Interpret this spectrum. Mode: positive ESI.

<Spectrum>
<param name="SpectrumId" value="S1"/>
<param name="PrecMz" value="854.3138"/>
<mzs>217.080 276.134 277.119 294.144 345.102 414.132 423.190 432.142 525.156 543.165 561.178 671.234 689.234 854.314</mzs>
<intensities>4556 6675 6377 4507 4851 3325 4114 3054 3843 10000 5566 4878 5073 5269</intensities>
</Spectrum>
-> Formula: undetermined. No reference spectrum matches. RT 180 s.

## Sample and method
Source: Homo sapiens
Instrument: maXis
Sample metadata: method: C18 reversed-phase, positive ESI, maXis qTOF; material: sputum
Study: Cross Sectional CF Sputum Samples
Tags: cystic fibrosis, sputum
Repository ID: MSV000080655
